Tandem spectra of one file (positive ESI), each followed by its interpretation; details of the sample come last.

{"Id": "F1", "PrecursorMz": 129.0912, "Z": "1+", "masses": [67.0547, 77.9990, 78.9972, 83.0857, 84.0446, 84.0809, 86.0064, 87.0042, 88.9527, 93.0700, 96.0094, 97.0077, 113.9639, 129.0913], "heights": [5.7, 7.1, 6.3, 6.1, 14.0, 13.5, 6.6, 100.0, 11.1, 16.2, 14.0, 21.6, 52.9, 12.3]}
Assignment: Mass differences fit 2 H2O to 93.0700. Small ions: 84.0809 C5H10N+, 84.0446 C4H6NO+, 83.0857 C6H11+, 67.0547 C5H7+. RT = 204 s

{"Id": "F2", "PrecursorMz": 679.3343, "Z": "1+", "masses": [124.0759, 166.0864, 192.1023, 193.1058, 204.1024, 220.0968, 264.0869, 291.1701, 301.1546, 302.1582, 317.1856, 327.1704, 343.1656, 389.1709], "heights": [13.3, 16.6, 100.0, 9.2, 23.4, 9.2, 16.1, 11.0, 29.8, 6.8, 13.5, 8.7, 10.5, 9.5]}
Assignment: Ion formula probably C34H48N4NaO9+. This ion alone may not settle the call. Estimated probability 0.54. RT = 221 s.
Peak assignments: m/z 124.0759 C7H10NO+; m/z 166.0864 C9H12NO2+; m/z 192.1023 C11H14NO2+; m/z 204.1024 C12H14NO2+; m/z 220.0968 C12H14NO3+; m/z 264.0869 C13H14NO5+; m/z 291.1701 C16H23N2O3+; m/z 301.1546 C17H21N2O3+; m/z 327.1704 C19H23N2O3+; m/z 343.1656 C19H23N2O4+; m/z 389.1709 C20H25N2O6+

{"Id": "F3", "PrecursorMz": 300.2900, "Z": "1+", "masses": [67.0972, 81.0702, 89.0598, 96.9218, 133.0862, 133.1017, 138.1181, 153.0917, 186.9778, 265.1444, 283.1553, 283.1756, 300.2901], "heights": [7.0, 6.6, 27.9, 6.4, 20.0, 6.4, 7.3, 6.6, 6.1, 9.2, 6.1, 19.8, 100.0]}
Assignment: The ion is C18H38NO2+. RT = 232 s

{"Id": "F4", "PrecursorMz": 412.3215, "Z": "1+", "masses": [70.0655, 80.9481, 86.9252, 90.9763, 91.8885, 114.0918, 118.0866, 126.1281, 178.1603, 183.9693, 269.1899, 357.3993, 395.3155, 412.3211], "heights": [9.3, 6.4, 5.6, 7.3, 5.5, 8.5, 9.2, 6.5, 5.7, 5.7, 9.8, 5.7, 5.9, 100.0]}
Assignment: The ion is C27H42NO2+. RT = 244 s

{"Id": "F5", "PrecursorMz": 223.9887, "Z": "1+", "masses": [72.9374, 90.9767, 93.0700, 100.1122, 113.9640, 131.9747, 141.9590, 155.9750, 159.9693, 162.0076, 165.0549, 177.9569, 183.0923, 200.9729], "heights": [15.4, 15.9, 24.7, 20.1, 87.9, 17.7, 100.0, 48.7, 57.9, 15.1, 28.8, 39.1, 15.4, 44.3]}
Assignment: Likely inorganic or metal-containing ion. Estimated probability 0.80. RT = 259 s

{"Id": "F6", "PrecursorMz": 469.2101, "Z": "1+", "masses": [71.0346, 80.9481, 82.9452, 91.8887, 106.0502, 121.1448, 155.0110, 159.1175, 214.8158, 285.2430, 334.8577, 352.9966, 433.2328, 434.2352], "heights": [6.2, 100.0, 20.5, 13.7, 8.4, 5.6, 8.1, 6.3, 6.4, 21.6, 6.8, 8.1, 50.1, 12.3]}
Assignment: Mass differences fit HCl to 433.2328. Small ions: 159.1175 C12H15+, 106.0502 C3H8NO3+. RT = 287 s

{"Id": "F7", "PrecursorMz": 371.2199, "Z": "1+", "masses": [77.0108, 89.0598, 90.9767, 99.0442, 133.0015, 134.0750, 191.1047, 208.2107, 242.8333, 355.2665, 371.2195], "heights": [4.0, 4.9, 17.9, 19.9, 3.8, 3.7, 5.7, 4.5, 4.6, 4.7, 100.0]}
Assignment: The ion is C21H32NaO4+. This ion alone may not settle the call. RT = 295 s

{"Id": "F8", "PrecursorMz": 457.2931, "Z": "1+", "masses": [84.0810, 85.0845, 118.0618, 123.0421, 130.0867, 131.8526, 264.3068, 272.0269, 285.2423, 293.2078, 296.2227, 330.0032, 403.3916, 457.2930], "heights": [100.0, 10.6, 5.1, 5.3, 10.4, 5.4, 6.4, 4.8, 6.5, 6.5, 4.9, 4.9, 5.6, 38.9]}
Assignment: Small ions: 130.0867 C6H12NO2+, 84.0810 C5H10N+. RT = 297 s

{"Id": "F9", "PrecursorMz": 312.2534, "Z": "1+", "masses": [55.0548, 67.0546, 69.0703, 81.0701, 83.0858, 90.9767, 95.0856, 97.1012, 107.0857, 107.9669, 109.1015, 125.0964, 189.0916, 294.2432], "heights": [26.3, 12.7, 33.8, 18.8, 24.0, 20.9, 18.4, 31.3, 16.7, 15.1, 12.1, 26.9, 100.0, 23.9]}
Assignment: Ion formula probably C18H34NO3+. Estimated probability 0.78. RT = 333 s.
Peak assignments: m/z 55.0548 C4H7+; m/z 67.0546 C5H7+; m/z 69.0703 C5H9+; m/z 81.0701 C6H9+; m/z 83.0858 C6H11+; m/z 95.0856 C7H11+; m/z 97.1012 C7H13+; m/z 107.0857 C8H11+; m/z 109.1015 C8H13+; m/z 125.0964 C8H13O+ loss of C10H21NO2; m/z 294.2432 C18H32NO2+ loss of H2O

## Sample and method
Sample origin: Homo sapiens
MS platform: Q Exactive
Preparation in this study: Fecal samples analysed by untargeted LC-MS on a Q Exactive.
Material: feces
Clinical group: inflammatory bowel disease
Dataset: IBD Stool Samples Metabolomics
